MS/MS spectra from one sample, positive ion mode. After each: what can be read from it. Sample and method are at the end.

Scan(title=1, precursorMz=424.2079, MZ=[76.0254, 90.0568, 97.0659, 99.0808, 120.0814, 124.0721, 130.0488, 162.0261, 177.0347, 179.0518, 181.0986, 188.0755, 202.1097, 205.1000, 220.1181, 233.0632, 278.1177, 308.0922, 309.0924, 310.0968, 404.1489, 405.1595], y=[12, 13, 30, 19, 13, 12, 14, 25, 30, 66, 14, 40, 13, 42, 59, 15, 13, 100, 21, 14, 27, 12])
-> Low-mass fragments fit 90.0568 C3H8NO2+. Retention 1.6 min.

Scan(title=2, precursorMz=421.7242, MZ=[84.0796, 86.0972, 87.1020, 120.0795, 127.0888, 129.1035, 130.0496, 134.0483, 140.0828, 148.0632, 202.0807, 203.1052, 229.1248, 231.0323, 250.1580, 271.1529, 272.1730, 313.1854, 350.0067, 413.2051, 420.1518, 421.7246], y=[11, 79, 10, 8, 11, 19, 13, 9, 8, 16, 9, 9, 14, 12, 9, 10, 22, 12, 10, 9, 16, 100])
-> Low-mass fragments fit 127.0888 C6H11N2O+, 86.0972 C5H12N+. Often a marker: 86.0972 (leucine or isoleucine immonium); isomers are possible. Retention 1.8 min.

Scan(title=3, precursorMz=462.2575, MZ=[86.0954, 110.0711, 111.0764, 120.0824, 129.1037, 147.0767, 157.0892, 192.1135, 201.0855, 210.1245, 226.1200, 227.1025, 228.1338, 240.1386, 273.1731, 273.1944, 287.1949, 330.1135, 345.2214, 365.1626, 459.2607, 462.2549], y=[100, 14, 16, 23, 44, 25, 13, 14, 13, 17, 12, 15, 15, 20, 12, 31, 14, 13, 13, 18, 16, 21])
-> Low-mass fragments fit 147.0767 C5H11N2O3+, 120.0824 C8H10N+. Often a marker: 120.0824 (phenylalanine immonium); isomers are possible. Retention 1.8 min.

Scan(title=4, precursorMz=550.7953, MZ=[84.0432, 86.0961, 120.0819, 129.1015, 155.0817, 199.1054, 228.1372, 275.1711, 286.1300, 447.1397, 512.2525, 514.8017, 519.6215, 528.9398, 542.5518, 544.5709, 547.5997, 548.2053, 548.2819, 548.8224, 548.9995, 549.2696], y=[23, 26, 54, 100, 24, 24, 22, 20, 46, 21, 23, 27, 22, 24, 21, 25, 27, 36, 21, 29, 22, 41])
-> Low-mass fragments fit 120.0819 C8H10N+, 86.0961 C5H12N+. Often a marker: 120.0819 (phenylalanine immonium), 86.0961 (leucine or isoleucine immonium); isomers are possible. Retention 1.9 min.

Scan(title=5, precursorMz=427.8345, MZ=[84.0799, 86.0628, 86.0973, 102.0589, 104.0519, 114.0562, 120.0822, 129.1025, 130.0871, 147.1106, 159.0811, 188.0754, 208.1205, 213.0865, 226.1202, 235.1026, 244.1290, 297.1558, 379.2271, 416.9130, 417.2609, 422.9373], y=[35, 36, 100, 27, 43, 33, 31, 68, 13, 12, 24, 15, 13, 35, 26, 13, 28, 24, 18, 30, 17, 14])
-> Low-mass fragments fit 120.0822 C8H10N+, 114.0562 C5H8NO2+, 86.0973 C5H12N+. Often a marker: 120.0822 (phenylalanine immonium), 86.0973 (leucine or isoleucine immonium); isomers are possible. Retention 1.9 min.

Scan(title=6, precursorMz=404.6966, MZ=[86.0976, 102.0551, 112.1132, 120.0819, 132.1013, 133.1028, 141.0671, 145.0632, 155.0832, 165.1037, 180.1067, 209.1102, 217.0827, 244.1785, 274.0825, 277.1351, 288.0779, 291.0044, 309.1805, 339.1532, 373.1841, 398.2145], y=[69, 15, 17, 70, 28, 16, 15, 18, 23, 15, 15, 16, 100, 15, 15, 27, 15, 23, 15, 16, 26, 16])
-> Low-mass fragments fit 133.1028 C10H13+, 120.0819 C8H10N+, 112.1132 C7H14N+, 102.0551 C4H8NO2+, 86.0976 C5H12N+. Often a marker: 120.0819 (phenylalanine immonium), 86.0976 (leucine or isoleucine immonium); isomers are possible. Retention 2.0 min.

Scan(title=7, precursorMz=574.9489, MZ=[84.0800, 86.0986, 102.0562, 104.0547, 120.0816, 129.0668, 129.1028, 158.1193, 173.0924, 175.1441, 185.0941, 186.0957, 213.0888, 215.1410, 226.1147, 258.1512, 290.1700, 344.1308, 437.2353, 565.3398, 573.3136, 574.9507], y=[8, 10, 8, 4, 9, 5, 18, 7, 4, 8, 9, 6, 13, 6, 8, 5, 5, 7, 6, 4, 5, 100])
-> Low-mass fragments fit 120.0816 C8H10N+, 102.0562 C4H8NO2+, 86.0986 C5H12N+, 84.0800 C5H10N+. Often a marker: 120.0816 (phenylalanine immonium), 86.0986 (leucine or isoleucine immonium), 84.0800 (lysine or pipecolate immonium); isomers are possible. Retention 2.0 min.

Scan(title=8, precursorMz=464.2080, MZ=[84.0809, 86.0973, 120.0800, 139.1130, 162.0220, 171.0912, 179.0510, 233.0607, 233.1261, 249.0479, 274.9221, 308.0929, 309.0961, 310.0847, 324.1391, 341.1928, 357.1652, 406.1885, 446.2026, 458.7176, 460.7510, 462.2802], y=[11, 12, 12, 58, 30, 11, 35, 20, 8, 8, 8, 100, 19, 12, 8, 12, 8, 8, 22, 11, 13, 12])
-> Tentatively 4-hydroxynonenal glutathione, CCCCCC(O)C(CC=O)SCC(NC(=O)CCC(N)C(=O)O)C(=O)NCC(=O)O or a related isomer (C19H33N3O8S, [M+H]+). Class: Carboxylic acids and derivatives. Retention 2.1 min.
Peak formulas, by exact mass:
- m/z 84.0809 C5H10N+
- m/z 86.0973 C5H12N+
- m/z 139.1130 C9H15O+
- m/z 162.0220 C5H8NO3S+
- m/z 308.0929 C10H18N3O6S+
- m/z 357.1652 C16H25N2O7+
- m/z 446.2026 C19H32N3O7S+ (H2O lost)
Structure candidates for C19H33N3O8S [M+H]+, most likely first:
- 4-hydroxynonenal glutathione, CCCCCC(O)C(CC=O)SCC(NC(=O)CCC(N)C(=O)O)C(=O)NCC(=O)O 23%
- GSHNA, CCCCCC1OC(O)CC1SCC(NC(=O)CCC(N)C(=O)O)C(=O)NCC(=O)O 20%
- other 57%

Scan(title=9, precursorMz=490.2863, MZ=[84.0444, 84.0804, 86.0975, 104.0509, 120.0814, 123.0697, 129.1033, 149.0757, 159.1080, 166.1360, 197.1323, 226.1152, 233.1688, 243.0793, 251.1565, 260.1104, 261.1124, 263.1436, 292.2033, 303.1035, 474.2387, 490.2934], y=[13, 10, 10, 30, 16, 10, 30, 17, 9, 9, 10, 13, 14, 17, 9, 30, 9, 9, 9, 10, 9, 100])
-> Low-mass fragments fit 104.0509 C7H6N+, 86.0975 C5H12N+, 84.0804 C5H10N+. Often a marker: 86.0975 (leucine or isoleucine immonium), 84.0804 (lysine or pipecolate immonium); isomers are possible. Retention 2.1 min.

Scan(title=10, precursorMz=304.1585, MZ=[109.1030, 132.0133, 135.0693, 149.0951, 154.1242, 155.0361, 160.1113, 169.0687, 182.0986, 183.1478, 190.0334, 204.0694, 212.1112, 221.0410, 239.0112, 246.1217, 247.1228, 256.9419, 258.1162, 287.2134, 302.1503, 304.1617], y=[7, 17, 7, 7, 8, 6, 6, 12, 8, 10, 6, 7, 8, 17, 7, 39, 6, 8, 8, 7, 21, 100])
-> Mass differences fit C2H6O to 258.1162. Low-mass fragments fit 109.1030 C8H13+. Retention 2.4 min.

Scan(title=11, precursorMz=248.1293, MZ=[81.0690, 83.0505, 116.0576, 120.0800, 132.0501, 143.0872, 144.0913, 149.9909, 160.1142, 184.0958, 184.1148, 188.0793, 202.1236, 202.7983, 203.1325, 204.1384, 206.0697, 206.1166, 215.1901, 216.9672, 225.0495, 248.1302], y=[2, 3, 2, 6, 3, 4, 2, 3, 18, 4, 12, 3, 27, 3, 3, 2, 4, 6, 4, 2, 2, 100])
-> C14H18NO3+; most likely C14H17NO3 as [M+H]+. No structure assigned. Class: Carboxylic acids and derivatives. Retention 2.5 min.
Peak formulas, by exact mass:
- m/z 81.0690 C6H9+
- m/z 83.0505 C5H7O+
- m/z 143.0872 C11H11+
- m/z 160.1142 C11H14N+ (C3H4O3 lost)
- m/z 184.1148 C13H14N+ (CH2O2 + H2O lost)
- m/z 202.1236 C13H16NO+ (CH2O2 lost)
- m/z 204.1384 C13H18NO+ (CO2 lost)
- m/z 248.1302 C14H18NO3+ precursor

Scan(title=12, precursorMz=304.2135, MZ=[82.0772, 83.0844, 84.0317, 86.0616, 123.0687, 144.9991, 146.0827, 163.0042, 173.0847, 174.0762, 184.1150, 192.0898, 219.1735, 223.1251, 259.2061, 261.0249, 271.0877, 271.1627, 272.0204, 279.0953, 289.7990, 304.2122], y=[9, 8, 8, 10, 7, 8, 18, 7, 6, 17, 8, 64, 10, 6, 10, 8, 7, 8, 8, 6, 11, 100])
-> Low-mass fragments fit 86.0616 C4H8NO+. Ranked ion formulas (unconfirmed): C15H30NO5+ (score 0.33, explains 43%). Retention 2.5 min.

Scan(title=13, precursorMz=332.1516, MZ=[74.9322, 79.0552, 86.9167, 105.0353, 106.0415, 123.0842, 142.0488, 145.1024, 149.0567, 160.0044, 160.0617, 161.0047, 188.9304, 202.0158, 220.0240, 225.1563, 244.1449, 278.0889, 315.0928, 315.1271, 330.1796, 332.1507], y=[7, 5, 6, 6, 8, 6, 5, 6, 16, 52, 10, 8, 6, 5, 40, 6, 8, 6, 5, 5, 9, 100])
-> Mass differences fit NH3 to 315.1271. Low-mass fragments fit 145.1024 C11H13+, 79.0552 C6H7+. Retention 2.5 min.

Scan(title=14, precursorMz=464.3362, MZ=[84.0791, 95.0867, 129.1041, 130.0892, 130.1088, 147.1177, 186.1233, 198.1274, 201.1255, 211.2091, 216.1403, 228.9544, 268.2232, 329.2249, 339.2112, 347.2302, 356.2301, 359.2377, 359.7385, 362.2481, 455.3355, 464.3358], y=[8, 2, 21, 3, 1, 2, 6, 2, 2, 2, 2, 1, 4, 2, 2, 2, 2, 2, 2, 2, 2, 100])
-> Low-mass fragments fit 95.0867 C7H11+. Retention 2.6 min.

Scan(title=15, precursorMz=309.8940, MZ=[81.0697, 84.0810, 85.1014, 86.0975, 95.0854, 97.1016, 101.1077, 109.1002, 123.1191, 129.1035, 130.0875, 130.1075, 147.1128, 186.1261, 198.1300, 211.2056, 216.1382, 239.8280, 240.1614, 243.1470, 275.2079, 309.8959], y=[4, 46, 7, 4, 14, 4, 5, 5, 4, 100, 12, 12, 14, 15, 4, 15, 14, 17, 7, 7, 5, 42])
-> Low-mass fragments fit 85.1014 C6H13+, 84.0810 C5H10N+. Often a marker: 84.0810 (lysine or pipecolate immonium); isomers are possible. Retention 2.6 min.

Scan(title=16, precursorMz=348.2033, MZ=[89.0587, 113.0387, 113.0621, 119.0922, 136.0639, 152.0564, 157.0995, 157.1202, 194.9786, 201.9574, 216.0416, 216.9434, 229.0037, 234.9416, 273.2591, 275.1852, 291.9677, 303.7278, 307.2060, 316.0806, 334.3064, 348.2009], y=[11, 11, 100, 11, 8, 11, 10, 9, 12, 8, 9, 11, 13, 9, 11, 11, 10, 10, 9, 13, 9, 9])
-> Tentative composition C16H30NO7+. Retention 3.0 min.
Peak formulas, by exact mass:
- m/z 113.0387 C9H5+
- m/z 113.0621 C6H9O2+
- m/z 152.0564 C4H10NO5+
- m/z 275.1852 C14H27O5+ (C2H3NO2 lost)
- m/z 348.2009 C16H30NO7+ precursor
Structure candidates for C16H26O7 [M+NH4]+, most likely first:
- Tetraethylene glycol dimethacrylate, C=C(C)C(=O)OCCOCCOCCOCCOC(=O)C(=C)C 43%
- other 57%

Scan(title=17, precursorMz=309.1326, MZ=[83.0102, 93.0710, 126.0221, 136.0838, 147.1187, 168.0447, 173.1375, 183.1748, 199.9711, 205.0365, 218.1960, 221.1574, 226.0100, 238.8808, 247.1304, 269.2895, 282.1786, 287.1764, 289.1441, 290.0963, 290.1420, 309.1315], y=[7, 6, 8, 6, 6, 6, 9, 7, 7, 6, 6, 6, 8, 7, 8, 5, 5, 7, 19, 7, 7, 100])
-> Tentative composition C14H22NaO6+. This ion alone may not settle the call. Retention 3.0 min.

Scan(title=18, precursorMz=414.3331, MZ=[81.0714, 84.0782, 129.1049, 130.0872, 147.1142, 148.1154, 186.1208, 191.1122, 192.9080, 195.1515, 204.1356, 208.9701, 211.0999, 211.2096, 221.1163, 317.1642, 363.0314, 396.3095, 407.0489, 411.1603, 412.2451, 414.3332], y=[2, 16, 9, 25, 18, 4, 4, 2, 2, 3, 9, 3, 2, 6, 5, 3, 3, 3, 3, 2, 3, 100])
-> C22H44N3O4+; most likely C22H43N3O4 as [M+H]+. No structure assigned. Retention 3.1 min.

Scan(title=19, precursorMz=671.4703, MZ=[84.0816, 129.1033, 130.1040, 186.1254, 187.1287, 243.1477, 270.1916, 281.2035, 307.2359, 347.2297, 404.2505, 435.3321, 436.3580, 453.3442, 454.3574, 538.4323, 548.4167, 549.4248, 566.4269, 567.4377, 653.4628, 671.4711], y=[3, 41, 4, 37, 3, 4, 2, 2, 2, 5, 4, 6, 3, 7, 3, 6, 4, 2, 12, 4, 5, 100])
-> C33H63N6O8+; most likely C33H62N6O8 as [M+H]+. No structure assigned. Retention 3.1 min.
Peak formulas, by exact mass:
- m/z 84.0816 C5H10N+
- m/z 129.1033 C6H13N2O+
- m/z 186.1254 C8H16N3O2+
- m/z 243.1477 C10H19N4O3+
- m/z 281.2035 C19H25N2+
- m/z 307.2359 C13H31N4O4+
- m/z 347.2297 C15H31N4O5+
- m/z 404.2505 C17H34N5O6+
- m/z 454.3574 C26H48NO5+
- m/z 549.4248 C27H57N4O7+
- m/z 566.4269 C30H56N5O5+
- m/z 653.4628 C33H61N6O7+ (H2O lost)
- m/z 671.4711 C33H63N6O8+ precursor

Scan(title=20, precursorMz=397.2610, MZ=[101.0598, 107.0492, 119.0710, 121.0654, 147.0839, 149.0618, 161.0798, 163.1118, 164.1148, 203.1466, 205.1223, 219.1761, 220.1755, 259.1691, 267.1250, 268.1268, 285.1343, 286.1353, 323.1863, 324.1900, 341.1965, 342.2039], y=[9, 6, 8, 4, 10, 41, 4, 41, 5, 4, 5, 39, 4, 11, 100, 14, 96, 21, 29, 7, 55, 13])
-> [M+H]+ of C22H36O6; best candidate, uncertain: CC(C)(C)c1cc(CCC(=O)OCC(CO)(CO)CO)cc(C(C)(C)C)c1O. Retention 3.2 min.
Peak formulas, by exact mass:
- m/z 101.0598 C5H9O2+
- m/z 107.0492 C7H7O+
- m/z 119.0710 C5H11O3+
- m/z 121.0654 C8H9O+
- m/z 149.0618 C9H9O2+
- m/z 163.1118 C11H15O+
- m/z 205.1223 C13H17O2+
- m/z 219.1761 C15H23O+
- m/z 267.1250 C14H19O5+
- m/z 285.1343 C14H21O6+
- m/z 323.1863 C18H27O5+ (C4H10O lost)
- m/z 341.1965 C18H29O6+ (C4H8 lost)
Structure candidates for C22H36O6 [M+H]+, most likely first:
- CC(C)(C)c1cc(CCC(=O)OCC(CO)(CO)CO)cc(C(C)(C)C)c1O 52%
- CC(C)(C)c1cc(CCC(=O)C(O)C(CO)(CO)CO)cc(C(C)(C)C)c1O 3%
- other 45%

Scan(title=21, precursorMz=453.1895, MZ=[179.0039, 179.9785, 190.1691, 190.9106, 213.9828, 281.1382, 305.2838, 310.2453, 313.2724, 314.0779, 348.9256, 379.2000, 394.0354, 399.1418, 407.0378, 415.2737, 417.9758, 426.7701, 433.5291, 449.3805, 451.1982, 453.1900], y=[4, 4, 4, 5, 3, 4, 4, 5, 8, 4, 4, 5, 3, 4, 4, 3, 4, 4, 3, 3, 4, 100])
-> Tentative composition C24H30NaO7+. This ion alone may not settle the call. Retention 3.3 min.

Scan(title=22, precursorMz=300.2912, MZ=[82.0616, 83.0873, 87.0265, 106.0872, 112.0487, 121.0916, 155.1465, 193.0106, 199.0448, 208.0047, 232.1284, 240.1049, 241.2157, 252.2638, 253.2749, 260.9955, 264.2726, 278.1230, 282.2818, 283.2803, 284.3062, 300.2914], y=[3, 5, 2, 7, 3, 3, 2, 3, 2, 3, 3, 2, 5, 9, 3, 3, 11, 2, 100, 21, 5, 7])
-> C18H38NO2+; most likely C18H37NO2 as [M+H]+. No structure assigned. Retention 3.6 min.
Peak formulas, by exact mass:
- m/z 83.0873 C6H11+
- m/z 106.0872 C4H12NO2+
- m/z 264.2726 C18H34N+ (2 H2O lost)
- m/z 282.2818 C18H36NO+ (H2O lost)
- m/z 300.2914 C18H38NO2+ precursor

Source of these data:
Organism or sample type: Mus musculus
Acquired on: Bruker impact HD (Q-TOF)
Sample: time: embryonic day 17.5; material: fetal brain
Data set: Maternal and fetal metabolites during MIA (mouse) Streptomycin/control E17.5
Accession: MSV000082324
